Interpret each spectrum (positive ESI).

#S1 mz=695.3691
x=110.0745 y=199; x=123.0444 y=174 "C7H7O2+"; x=189.0860 y=194 "C7H13N2O4+"; x=222.1117 y=523 "C12H16NO3+"; x=293.1856 y=261 "C16H25N2O3+"; x=312.2060 y=129 "C19H26N3O+"; x=474.2477 y=124 "C26H36NO7+"; x=515.3207 y=127; x=637.6810 y=130; x=695.3670 y=999 "precursor"
ID: Best ion formula, uncertain: C37H51N4O9+. A better scan would help confirm this. Observed at 4.0 min.
Chance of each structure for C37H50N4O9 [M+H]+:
  NCCCN(CCCCN(CCCNC(=O)CCc1ccc(O)c(O)c1)C(=O)CCc1ccc(O)c(O)c1)C(=O)CCc1ccc(O)c(O)c1 17%
  O=C(CCc1ccc(O)c(O)c1)NCCCNCCCCN(CCCNC(=O)CCc1ccc(O)c(O)c1)C(=O)CCc1ccc(O)c(O)c1 (in silico) 7%
  other 76%

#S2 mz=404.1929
x=130.0646 y=156 "C9H8N+"; x=132.0794 y=171 "C9H10N+"; x=144.0786 y=255; x=159.0905 y=999 "C10H11N2+"; x=160.0940 y=198; x=170.0579 y=143; x=230.1401 y=111 "C12H16N5+ loss of C7H10O5"; x=245.0900 y=511; x=246.0987 y=157 "C11H12N5O2+ loss of C8H14O3"; x=371.2218 y=98
ID: C19H26N5O5+; most likely C19H25N5O5 as [M+H]+. No structure assigned. Class: Polypeptides. A better scan would help confirm this. Observed at 2.6 min.
Chance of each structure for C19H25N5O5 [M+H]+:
  CC(N)C(=O)NC(C)C(=O)NC(Cc1c[nH]c2ccccc12)C(=O)NCC(=O)O (in silico) 18%
  other 82%

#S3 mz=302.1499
x=114.0548 y=105 "C5H8NO2+ loss of C11H12N2O"; x=117.0553 y=85 "C5H9O3+ loss of C11H11N3"; x=130.0646 y=161 "C9H8N+ loss of C7H12N2O3"; x=131.0694 y=55; x=132.0805 y=420 "C9H10N+ loss of C7H10N2O3"; x=142.0646 y=166 "C10H8N+ loss of C6H12N2O3"; x=144.0803 y=154 "C10H10N+ loss of C6H10N2O3"; x=159.0911 y=999 "C10H11N2+ loss of C6H9NO3"; x=160.0926 y=110; x=170.0580 y=224
ID: Likely trp-pro, NC(Cc1c[nH]c2ccccc12)C(=O)N1CCCC1C(=O)O or a close isomer (C16H19N3O3, [M+H]+). Class: Carboxylic acids and derivatives. Observed at 3.2 min.
Chance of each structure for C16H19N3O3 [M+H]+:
  trp-pro, NC(Cc1c[nH]c2ccccc12)C(=O)N1CCCC1C(=O)O 83%
  other 17%

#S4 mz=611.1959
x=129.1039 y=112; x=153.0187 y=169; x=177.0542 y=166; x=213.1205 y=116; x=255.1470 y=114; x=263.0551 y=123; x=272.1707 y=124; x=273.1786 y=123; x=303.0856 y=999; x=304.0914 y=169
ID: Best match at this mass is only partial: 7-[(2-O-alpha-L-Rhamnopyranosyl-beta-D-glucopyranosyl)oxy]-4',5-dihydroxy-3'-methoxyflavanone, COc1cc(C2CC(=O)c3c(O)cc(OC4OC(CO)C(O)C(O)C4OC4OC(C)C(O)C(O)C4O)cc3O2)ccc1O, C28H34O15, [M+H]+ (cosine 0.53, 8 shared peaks). Observed at 3.8 min.

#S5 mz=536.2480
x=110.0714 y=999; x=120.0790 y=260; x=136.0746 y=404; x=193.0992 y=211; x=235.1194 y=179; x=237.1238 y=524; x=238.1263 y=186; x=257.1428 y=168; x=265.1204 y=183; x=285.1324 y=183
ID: No confident match or formula. Observed at 4.4 min.

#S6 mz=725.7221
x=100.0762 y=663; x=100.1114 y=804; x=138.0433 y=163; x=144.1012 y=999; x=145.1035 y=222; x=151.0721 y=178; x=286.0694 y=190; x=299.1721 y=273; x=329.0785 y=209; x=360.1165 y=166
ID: By mass alone: 100.1114 C6H14N+, 100.0762 C5H10NO+. Observed at 2.5 min.

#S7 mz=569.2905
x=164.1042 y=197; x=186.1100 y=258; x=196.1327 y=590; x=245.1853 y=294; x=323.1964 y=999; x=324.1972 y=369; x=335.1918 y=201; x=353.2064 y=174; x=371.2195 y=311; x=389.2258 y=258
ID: Losses from the precursor: C6H12O6 to 389.2258, C12H20O10 to 245.1853. Observed at 2.4 min.

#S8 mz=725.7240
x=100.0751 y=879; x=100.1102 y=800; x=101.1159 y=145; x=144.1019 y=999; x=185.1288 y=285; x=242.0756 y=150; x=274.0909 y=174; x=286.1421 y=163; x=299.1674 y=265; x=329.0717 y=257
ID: By mass alone: 144.1019 C7H14NO2+. Observed at 2.5 min.

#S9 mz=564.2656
x=116.0703 y=102 "C5H10NO2+"; x=144.0986 y=117; x=187.1071 y=999 "C8H15N2O3+"; x=188.1093 y=135; x=231.1139 y=151; x=249.1231 y=307 "C13H17N2O3+"; x=259.1089 y=119 "C17H13N3+•"; x=277.1125 y=149 "C9H17N4O6+"; x=288.1566 y=104; x=386.1668 y=94 "C15H24N5O7+ loss of C11H14O2"
ID: C26H38N5O9+; most likely C26H37N5O9 as [M+H]+. No structure assigned. A better scan would help confirm this. Observed at 2.8 min.
Chance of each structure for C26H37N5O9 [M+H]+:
  CC(NC(=O)C1CCCN1C(=O)C(NC(=O)C(Cc1ccccc1)NC(=O)C(N)CCC(=O)O)C(C)O)C(=O)O (in silico) 11%
  other 89%

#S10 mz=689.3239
x=147.0744 y=73; x=234.1171 y=162; x=245.1182 y=62; x=262.1159 y=144; x=331.1589 y=164; x=359.1717 y=122; x=380.1550 y=61; x=428.2131 y=999 "C18H30N5O7+"; x=429.2150 y=191; x=440.2548 y=64
ID: C31H45N8O10+; most likely C31H44N8O10 as [M+H]+. No structure assigned. A better scan would help confirm this. Observed at 3.4 min.

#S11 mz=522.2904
x=129.1023 y=372 "C6H13N2O+"; x=157.0969 y=212 "C7H13N2O2+"; x=185.0930 y=218 "C11H11N3+•"; x=185.1637 y=999 "C10H21N2O+"; x=186.1682 y=200; x=213.1582 y=403 "C11H21N2O2+"; x=244.1274 y=354 "C10H18N3O4+"; x=284.1241 y=185 "C12H18N3O5+"; x=372.6978 y=245; x=412.2201 y=220
ID: C25H40N5O7+; most likely C25H39N5O7 as [M+H]+. No structure assigned. A better scan would help confirm this. Observed at 3.0 min.

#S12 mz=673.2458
x=189.0775 y=95; x=203.0507 y=638 "C6H12NaO6+"; x=449.1935 y=241; x=493.1823 y=245 "C26H30NaO8+ loss of C6H12O6"; x=494.1811 y=96; x=543.1823 y=118; x=544.1972 y=95; x=587.1826 y=157; x=629.2519 y=163 "C31H42NaO12+ loss of CO2"; x=673.2444 y=999 "precursor"
ID: Best ion formula, uncertain: C32H42NaO14+. Observed at 3.9 min.
Chance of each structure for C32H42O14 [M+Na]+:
  CC1(C)OC2CC(=O)OCC23C1CC(=O)C1(C)C3CCC(C)(C(OC2OC(CO)C(O)C(O)C2O)c2ccoc2)C12OC2C(=O)O 40%
  Ichangin 4-glucoside, CC(C)(O)C1CC(=O)C2(C)C(CCC3(C)C(c4ccoc4)OC(=O)C4OC432)C12COC(=O)CC2OC1OC(CO)C(O)C(O)C1O 3%
  other 57%

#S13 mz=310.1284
x=105.0680 y=174; x=110.0699 y=385; x=130.0649 y=168 "C9H8N+ loss of C6H12O6"; x=132.0803 y=999 "C9H10N+ loss of C6H10O6"; x=133.0849 y=182; x=178.0849 y=142 "C10H12NO2+ loss of C5H8O4"; x=178.1301 y=137; x=252.1095 y=135; x=264.1205 y=353 "C14H18NO4+ loss of CH2O2"; x=265.1224 y=102
ID: Best ion formula, uncertain: C15H20NO6+. Observed at 2.9 min.

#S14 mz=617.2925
x=155.0798 y=543 "C5H9N5O+•"; x=171.0767 y=513 "C7H11N2O3+"; x=244.1324 y=465 "C15H18NO2+"; x=245.1375 y=419; x=268.1276 y=350 "C12H18N3O4+"; x=272.1181 y=321; x=300.1201 y=999; x=456.1949 y=348 "C20H30N3O9+ loss of C9H11N3"; x=511.2491 y=348 "C22H35N6O8+ loss of C7H6O"; x=540.0064 y=579
ID: Best ion formula, uncertain: C29H41N6O9+. This ion alone may not settle the call. Observed at 2.9 min.

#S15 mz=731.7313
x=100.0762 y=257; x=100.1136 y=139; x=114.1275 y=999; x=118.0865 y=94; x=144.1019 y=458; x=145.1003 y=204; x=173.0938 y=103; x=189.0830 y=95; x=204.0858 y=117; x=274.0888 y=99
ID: By mass alone: 145.1003 C11H13+, 144.1019 C7H14NO2+, 118.0865 C5H12NO2+, 114.1275 C7H16N+, 100.0762 C5H10NO+. Observed at 3.1 min.

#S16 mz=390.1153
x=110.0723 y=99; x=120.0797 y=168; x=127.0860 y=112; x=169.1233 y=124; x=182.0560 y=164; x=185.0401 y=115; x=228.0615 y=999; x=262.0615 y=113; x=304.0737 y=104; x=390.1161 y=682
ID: Losses from the precursor: C6H10O5 to 228.0615. By mass alone: 120.0797 C8H10N+. Often a marker: 120.0797 (phenylalanine immonium); isomers are possible. Observed at 3.3 min.

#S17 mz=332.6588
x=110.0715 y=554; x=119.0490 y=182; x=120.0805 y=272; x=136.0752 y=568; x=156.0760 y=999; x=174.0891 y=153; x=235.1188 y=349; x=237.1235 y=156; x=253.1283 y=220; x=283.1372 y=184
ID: By mass alone: 120.0805 C8H10N+. Often a marker: 120.0805 (phenylalanine immonium); isomers are possible. Observed at 3.1 min.

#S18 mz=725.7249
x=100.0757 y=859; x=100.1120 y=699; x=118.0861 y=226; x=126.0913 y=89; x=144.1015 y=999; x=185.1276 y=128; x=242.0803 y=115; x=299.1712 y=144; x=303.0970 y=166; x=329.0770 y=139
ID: By mass alone: 126.0913 C7H12NO+, 118.0861 C5H12NO2+, 100.1120 C6H14N+, 100.0757 C5H10NO+. Observed at 2.8 min.

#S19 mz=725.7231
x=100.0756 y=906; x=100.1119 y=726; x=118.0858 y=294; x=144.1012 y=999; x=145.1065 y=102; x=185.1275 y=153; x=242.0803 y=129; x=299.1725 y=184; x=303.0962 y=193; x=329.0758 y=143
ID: By mass alone: 118.0858 C5H12NO2+, 100.1119 C6H14N+. Observed at 2.7 min.

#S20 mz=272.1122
x=119.0771 y=110; x=120.0459 y=141; x=132.0441 y=999 "C8H6NO+ loss of C4H12O5"; x=132.0830 y=168; x=133.0450 y=124; x=134.0609 y=201; x=146.0596 y=342 "C9H8NO+ loss of C3H10O5"; x=158.0608 y=130; x=172.0758 y=199 "C11H10NO+ loss of CH8O5"; x=218.0822 y=132
ID: C12H18NO6+; most likely C12H17NO6 as [M+H]+. No structure assigned. Observed at 2.5 min.
Chance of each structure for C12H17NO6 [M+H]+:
  O=C(O)c1ccccc1NCC(O)C(O)C(O)CO 40%
  1-(2-aminophenyl)-2,3,4,5,6-pentahydroxyhexan-1-one, Nc1ccccc1C(=O)C(O)C(O)C(O)C(O)CO 6%
  other 54%

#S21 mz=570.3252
x=110.0713 y=190 "C5H8N3+"; x=157.0969 y=215 "C7H13N2O2+"; x=173.0939 y=174 "C10H11N3+•"; x=183.1124 y=160 "C9H15N2O2+"; x=186.0873 y=222 "C7H12N3O3+"; x=215.1385 y=999 "C10H19N2O3+"; x=229.1270 y=316 "C7H15N7O2+•"; x=240.1333 y=183 "C11H18N3O3+"; x=257.1214 y=259 "C9H21O8+"; x=328.1996 y=424
ID: Best ion formula, uncertain: C25H44N7O8+. A better scan would help confirm this. Observed at 2.7 min.

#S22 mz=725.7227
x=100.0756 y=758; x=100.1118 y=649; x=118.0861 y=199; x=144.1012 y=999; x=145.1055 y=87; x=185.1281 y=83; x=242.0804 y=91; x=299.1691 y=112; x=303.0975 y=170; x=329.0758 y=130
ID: By mass alone: 118.0861 C5H12NO2+, 100.1118 C6H14N+. Observed at 2.7 min.

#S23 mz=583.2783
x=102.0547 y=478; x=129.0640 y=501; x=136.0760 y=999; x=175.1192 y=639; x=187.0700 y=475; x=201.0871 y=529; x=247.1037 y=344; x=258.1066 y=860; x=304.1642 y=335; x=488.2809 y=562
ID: By mass alone: 136.0760 C8H10NO+, 102.0547 C4H8NO2+. Often a marker: 136.0760 (tyrosine immonium); isomers are possible. Observed at 3.3 min.

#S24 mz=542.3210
x=155.0807 y=84 "C7H11N2O2+"; x=173.0914 y=295 "C7H13N2O3+"; x=183.1482 y=60 "C10H19N2O+"; x=185.1652 y=60 "C10H21N2O+"; x=200.1396 y=76 "C9H18N3O2+"; x=201.0861 y=173 "C8H13N2O4+"; x=201.1227 y=76 "C9H17N2O3+"; x=229.1544 y=999 "C11H21N2O3+"; x=230.1588 y=125; x=296.1642 y=66 "C19H22NO2+"
ID: C25H44N5O8+; most likely C25H43N5O8 as [M+H]+. No structure assigned. Class: Polypeptides. A better scan would help confirm this. Observed at 4.1 min.

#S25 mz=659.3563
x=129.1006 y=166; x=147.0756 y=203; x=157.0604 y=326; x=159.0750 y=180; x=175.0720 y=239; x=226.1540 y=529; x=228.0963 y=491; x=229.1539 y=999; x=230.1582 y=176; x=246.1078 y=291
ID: By mass alone: 147.0756 C5H11N2O3+. Observed at 4.4 min.

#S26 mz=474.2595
x=123.0439 y=114 "C7H7O2+"; x=136.0731 y=91; x=165.0527 y=132 "C7H7N3O2+•"; x=166.0566 y=104; x=222.1113 y=999 "C12H16NO3+"; x=223.1139 y=193; x=236.1285 y=136 "C13H18NO3+"; x=268.0875 y=68; x=457.2331 y=92 "C25H33N2O6+ loss of NH3"; x=474.2570 y=469 "precursor"
ID: [M+H]+ of C25H35N3O6; a weak lead is Di-dihydrocaffeoyl spermidine, O=C(CCc1ccc(O)c(O)c1)NCCCCNCCCNC(=O)CCc1ccc(O)c(O)c1 or something close to it. Observed at 3.1 min.
Chance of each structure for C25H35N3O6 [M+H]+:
  Di-dihydrocaffeoyl spermidine, O=C(CCc1ccc(O)c(O)c1)NCCCCNCCCNC(=O)CCc1ccc(O)c(O)c1 22%
  other 78%

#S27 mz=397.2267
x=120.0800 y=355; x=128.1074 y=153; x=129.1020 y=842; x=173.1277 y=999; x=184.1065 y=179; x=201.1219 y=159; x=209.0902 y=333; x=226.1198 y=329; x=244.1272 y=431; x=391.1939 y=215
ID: By mass alone: 128.1074 C7H14NO+, 120.0800 C8H10N+. Often a marker: 120.0800 (phenylalanine immonium); isomers are possible. Observed at 4.1 min.

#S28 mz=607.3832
x=169.1328 y=340 "C9H17N2O+"; x=197.1282 y=782 "C10H17N2O2+"; x=198.1294 y=160; x=213.1232 y=955 "C10H17N2O3+"; x=214.1268 y=126; x=296.1966 y=999 "C15H26N3O3+"; x=297.1995 y=262; x=367.2719 y=169; x=395.2631 y=224 "C20H35N4O4+"; x=607.3768 y=120 "precursor"
ID: [M+H]+ of C30H50N6O7; a weak lead is CC(C)C(NC(=O)C1CCCN1)C(=O)NC(C(=O)NC(C(=O)N1CCCC1C(=O)N1CCCC1C(=O)O)C(C)C)C(C)C or something close to it. Class: Polypeptides. Observed at 3.5 min.
Chance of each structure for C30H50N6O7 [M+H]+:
  CC(C)C(NC(=O)C1CCCN1)C(=O)NC(C(=O)NC(C(=O)N1CCCC1C(=O)N1CCCC1C(=O)O)C(C)C)C(C)C 63%
  CC(C)C(N)C(=O)N1CCCC1C(=O)NC(C(=O)NC(C(=O)N1CCCC1C(=O)N1CCCC1C(=O)O)C(C)C)C(C)C (in silico) 4%
  other 33%

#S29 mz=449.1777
x=120.0778 y=61; x=136.0768 y=32; x=138.0598 y=35; x=143.1164 y=40; x=185.0520 y=32; x=271.1068 y=33; x=287.1243 y=999 "C15H20NaO4+ loss of C6H10O5"; x=288.1284 y=154; x=289.1295 y=41; x=449.1783 y=273 "precursor"
ID: Best ion formula, uncertain: C21H30NaO9+. Observed at 4.0 min.

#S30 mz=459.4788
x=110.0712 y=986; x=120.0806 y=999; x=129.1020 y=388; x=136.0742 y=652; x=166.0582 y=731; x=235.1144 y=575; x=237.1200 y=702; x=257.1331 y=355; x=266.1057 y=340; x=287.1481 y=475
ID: By mass alone: 120.0806 C8H10N+. Often a marker: 120.0806 (phenylalanine immonium); isomers are possible. Observed at 4.3 min.

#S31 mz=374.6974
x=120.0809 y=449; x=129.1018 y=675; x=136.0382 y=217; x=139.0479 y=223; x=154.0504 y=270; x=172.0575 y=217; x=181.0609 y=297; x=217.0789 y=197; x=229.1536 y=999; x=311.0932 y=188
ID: By mass alone: 120.0809 C8H10N+. Often a marker: 120.0809 (phenylalanine immonium); isomers are possible. Observed at 3.7 min.

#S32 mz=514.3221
x=142.1236 y=94; x=183.1485 y=83 "C10H19N2O+"; x=187.1067 y=999 "C8H15N2O3+"; x=187.1424 y=200; x=188.1106 y=167; x=197.1275 y=320 "C10H17N2O2+"; x=198.1308 y=81; x=215.1402 y=109 "C13H17N3+•"; x=300.1886 y=103 "C9H26N5O6+"; x=310.2068 y=136 "C11H28N5O5+"
ID: C24H44N5O7+; most likely C24H43N5O7 as [M+H]+. No structure assigned. Observed at 3.9 min.

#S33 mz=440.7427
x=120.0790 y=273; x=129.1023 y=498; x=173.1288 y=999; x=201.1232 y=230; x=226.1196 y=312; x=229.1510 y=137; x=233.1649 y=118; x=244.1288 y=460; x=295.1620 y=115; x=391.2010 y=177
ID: By mass alone: 129.1023 C6H13N2O+. Observed at 4.0 min.

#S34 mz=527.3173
x=120.0797 y=105 "C8H10N+"; x=141.1000 y=111; x=155.1172 y=133 "C8H15N2O+"; x=183.1134 y=128 "C9H15N2O2+"; x=187.1073 y=319 "C8H15N2O3+"; x=200.1378 y=999 "C9H18N3O2+"; x=201.1416 y=168; x=228.1349 y=427; x=229.1521 y=132; x=341.2237 y=177
ID: C24H43N6O7+; most likely C24H42N6O7 as [M+H]+. No structure assigned. Class: Polypeptides. A better scan would help confirm this. Observed at 3.6 min.

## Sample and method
Listed for the study as a whole: Homo sapiens, Rattus norvegicus
Mass spectrometer: maXis
Preparation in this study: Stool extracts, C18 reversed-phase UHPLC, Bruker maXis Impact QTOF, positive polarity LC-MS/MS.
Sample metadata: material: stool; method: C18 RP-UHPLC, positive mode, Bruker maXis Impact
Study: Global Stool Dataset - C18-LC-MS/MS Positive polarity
